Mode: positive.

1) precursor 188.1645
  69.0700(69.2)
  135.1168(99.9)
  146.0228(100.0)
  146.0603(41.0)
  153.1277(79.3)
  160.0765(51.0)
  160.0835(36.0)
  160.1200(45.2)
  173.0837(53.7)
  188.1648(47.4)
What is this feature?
Mass differences fit H2O + NH3 to 153.1277. Composition C10H22NO2+; not identified further. Retention 14.4 min.

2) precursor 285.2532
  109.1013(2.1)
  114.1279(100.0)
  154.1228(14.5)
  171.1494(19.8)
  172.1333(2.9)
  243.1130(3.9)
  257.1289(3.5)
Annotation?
Fragments with one fitting formula: 154.1228 C9H16NO+, 114.1279 C7H16N+. Formula candidates: C16H33N2O2+ 0.65. Top candidate: [M+H]+ of C16H32N2O2. Retention 14.5 min.

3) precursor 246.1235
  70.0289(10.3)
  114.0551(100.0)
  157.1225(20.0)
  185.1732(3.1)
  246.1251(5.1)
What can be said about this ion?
Fragments with one fitting formula: 114.0551 C5H8NO2+, 70.0289 C3H4NO+. Formula candidates: C13H16N3O2+ 0.70. Top candidate: [M+H]+ of C13H15N3O2. Retention 14.7 min.

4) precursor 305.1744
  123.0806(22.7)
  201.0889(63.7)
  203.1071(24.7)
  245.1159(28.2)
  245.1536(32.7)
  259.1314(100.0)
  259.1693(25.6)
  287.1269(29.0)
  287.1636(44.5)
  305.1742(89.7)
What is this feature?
Mass differences fit H2O to 287.1636, CH2O2 to 259.1693, C2H4O2 to 245.1536. Composition C18H25O4+; not identified further. Estimated probability 1.00. Retention 14.7 min.

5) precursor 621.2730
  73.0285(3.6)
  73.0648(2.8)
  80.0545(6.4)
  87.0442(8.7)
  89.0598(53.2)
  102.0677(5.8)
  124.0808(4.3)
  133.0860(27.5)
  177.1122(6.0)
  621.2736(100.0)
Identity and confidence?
Likely formula C26H46O15 ([M+Na]+, ion C26H46NaO15+). Another ion of the same compound would help confirm this. Estimated probability 0.84. Retention 14.7 min.

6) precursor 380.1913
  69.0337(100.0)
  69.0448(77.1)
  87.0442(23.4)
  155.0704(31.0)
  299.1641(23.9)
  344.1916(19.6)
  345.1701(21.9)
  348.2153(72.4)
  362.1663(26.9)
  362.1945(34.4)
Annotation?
Composition C16H30NO9+; not identified further. This scan alone may not settle the call. Retention 14.8 min.

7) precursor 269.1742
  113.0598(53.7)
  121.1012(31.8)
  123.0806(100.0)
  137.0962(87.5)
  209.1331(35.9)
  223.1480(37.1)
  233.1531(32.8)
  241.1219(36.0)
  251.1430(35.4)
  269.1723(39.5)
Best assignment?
Mass differences fit 2 H2O to 233.1531. Best ion formula, uncertain: C15H25O4+. Estimated probability 0.89. Retention 14.9 min.
Candidates for C15H24O4 [M+H]+, with the chance of each: CC(C)C(=O)C1(C(C)CC(=O)O)CCC(C)C(=O)C1, p=14%; something else, p=86%

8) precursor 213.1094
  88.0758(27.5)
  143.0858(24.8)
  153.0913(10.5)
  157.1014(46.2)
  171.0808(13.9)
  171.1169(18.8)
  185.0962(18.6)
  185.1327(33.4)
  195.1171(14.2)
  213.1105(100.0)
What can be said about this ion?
Fragments with one fitting formula: 88.0758 C4H10NO+. Retention 15.0 min.

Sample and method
Acquired on: Q Exactive HF
Material: river surface water
Extract: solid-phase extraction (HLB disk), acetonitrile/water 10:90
Setting: river, Luxembourg monitoring
Method: LC-HRMS Q Exactive HF, positive mode
Project: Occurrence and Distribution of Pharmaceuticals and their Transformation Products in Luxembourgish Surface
